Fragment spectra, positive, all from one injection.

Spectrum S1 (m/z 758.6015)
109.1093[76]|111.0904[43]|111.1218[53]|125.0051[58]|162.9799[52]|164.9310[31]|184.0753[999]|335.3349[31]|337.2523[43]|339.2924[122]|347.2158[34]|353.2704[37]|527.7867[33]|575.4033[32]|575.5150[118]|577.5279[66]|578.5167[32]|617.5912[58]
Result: Best ion formula, uncertain: C43H85NO7P+. Class: Glycerophospholipids. (p = 0.85). tR 7.5 min.
Peak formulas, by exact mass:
m/z 162.9799 C4H4O5P+
m/z 339.2924 C21H39O3+
m/z 617.5912 C41H77O3+ (loss of C2H8NO4P)

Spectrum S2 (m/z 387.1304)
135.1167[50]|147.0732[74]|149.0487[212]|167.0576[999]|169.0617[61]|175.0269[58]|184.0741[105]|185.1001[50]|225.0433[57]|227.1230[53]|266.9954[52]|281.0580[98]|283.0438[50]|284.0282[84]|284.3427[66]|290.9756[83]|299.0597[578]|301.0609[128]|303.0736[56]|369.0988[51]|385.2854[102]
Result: Likely siloxane background ion. (p = 0.95). tR 7.9 min.

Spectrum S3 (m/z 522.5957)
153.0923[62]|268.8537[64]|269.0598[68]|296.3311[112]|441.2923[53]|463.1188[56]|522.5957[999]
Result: Best ion formula, uncertain: C36H76N+. tR 8.1 min.

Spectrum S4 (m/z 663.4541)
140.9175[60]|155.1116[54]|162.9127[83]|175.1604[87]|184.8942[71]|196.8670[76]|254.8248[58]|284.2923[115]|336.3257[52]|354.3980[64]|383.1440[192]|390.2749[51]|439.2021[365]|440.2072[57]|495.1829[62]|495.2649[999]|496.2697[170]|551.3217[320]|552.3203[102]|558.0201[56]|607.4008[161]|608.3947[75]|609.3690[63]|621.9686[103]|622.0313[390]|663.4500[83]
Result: Ion C42H64O4P+, likely [M+H]+ of C42H63O4P; structure open. tR 8.3 min.

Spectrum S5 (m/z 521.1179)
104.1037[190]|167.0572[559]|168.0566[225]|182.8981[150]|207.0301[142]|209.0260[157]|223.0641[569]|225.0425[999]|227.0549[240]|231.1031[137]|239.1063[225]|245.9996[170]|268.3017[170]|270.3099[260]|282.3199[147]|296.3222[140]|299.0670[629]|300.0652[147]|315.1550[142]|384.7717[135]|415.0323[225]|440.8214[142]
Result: Likely siloxane background ion. This scan alone may not settle the call. (p = 0.93). tR 8.5 min.

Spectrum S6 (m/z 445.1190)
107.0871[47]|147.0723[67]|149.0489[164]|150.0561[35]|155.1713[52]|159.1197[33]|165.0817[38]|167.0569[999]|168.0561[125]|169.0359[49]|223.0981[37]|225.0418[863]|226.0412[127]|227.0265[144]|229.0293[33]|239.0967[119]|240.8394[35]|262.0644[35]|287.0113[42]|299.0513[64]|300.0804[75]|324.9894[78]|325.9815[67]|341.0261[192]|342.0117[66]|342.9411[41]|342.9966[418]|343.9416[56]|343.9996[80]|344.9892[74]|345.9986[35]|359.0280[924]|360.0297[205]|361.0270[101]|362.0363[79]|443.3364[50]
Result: Likely siloxane background ion. (p = 0.95). tR 8.6 min.

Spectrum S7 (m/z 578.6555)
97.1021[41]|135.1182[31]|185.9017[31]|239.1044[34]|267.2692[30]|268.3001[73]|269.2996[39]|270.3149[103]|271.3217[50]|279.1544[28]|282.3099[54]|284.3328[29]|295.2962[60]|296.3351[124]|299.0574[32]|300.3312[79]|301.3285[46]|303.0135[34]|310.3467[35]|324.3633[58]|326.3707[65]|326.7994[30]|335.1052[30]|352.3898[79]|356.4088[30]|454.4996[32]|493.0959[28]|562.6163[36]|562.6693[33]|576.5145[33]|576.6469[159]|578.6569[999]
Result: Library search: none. Ranked ion formulas (unconfirmed): C40H84N+ 0.12. Small ions: 135.1182 C10H15+, 97.1021 C7H13+. tR 8.7 min.

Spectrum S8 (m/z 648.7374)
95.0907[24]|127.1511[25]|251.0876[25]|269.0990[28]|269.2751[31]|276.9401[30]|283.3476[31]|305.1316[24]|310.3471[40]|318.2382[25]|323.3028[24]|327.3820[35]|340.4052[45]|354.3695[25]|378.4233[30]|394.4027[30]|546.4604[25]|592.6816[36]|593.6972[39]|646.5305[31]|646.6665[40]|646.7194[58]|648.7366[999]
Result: Best ion formula, uncertain: C45H94N+. tR 9.1 min.

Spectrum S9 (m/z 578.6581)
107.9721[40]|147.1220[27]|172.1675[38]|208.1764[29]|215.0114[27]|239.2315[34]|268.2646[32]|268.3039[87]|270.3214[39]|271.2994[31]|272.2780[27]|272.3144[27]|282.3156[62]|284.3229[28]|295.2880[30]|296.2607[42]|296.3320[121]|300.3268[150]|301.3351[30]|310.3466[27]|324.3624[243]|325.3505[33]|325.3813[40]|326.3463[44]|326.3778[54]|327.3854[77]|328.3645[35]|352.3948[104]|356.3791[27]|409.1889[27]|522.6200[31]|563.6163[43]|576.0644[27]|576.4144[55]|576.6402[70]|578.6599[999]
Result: Best ion formula, uncertain: C40H84N+. tR 9.3 min.

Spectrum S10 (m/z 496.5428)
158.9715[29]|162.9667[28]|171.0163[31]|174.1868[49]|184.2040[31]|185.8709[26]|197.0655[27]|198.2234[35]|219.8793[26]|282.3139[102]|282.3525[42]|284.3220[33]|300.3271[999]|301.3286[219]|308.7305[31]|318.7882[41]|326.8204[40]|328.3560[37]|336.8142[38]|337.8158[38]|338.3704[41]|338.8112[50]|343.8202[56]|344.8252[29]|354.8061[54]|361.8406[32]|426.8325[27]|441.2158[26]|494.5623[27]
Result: Best ion formula, uncertain: C33H70NO+. This scan alone may not settle the call. (p = 0.79). tR 9.7 min.
Peak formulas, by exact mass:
m/z 174.1868 C10H24NO+
m/z 300.3271 C19H42NO+ (loss of C14H28)

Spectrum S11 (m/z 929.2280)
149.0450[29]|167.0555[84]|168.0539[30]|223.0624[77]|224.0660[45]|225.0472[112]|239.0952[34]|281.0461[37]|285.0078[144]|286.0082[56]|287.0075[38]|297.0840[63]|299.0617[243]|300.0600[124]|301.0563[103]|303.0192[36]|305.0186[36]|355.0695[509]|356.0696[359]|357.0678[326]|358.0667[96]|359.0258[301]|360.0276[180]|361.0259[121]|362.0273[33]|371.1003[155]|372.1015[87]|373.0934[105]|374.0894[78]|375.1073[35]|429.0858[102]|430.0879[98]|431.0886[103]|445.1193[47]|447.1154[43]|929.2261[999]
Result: Likely siloxane background ion. (p = 0.95). tR 9.9 min.

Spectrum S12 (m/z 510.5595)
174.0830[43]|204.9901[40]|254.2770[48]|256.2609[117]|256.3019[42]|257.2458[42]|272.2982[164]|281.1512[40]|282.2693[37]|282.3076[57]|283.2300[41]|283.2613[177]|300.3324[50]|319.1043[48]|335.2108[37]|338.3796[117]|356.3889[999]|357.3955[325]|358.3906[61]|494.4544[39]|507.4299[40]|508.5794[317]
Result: Best ion formula, uncertain: C34H72NO+. This scan alone may not settle the call. (p = 0.71). tR 10.5 min.
Peak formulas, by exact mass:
m/z 256.3019 C17H38N+
m/z 272.2982 C17H38NO+
m/z 338.3796 C23H48N+ (loss of C11H24O)
m/z 356.3889 C23H50NO+ (loss of C11H22)

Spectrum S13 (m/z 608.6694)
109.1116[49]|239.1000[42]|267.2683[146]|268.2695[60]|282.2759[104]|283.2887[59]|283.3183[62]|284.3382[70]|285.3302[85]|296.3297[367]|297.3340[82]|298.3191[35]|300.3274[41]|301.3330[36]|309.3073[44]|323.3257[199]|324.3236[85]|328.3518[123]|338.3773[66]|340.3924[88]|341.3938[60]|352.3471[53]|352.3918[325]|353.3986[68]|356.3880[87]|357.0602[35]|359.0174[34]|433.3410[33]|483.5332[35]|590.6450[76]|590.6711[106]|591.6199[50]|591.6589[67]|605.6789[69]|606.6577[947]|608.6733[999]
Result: Best ion formula, uncertain: C41H86NO+. tR 10.9 min.

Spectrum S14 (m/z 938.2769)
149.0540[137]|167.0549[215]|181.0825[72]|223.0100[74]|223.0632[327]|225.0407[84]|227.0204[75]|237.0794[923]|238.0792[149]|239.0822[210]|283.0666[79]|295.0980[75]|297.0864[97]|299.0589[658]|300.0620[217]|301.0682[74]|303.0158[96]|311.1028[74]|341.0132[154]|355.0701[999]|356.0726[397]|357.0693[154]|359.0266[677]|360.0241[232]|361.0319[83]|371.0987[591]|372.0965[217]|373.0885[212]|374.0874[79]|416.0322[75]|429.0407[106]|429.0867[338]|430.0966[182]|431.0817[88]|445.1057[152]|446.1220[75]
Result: Likely siloxane background ion. (p = 0.95). tR 11.0 min.

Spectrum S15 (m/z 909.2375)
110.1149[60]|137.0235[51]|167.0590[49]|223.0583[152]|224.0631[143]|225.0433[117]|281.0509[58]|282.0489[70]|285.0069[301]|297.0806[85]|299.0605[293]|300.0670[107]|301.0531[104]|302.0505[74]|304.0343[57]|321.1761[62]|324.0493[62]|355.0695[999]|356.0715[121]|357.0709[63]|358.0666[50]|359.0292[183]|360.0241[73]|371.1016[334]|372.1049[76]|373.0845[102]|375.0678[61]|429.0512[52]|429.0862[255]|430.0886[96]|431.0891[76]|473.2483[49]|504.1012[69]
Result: Likely siloxane background ion. (p = 0.95). tR 11.0 min.

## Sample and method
Mass spectrometer: impact
Run type: blank
Title: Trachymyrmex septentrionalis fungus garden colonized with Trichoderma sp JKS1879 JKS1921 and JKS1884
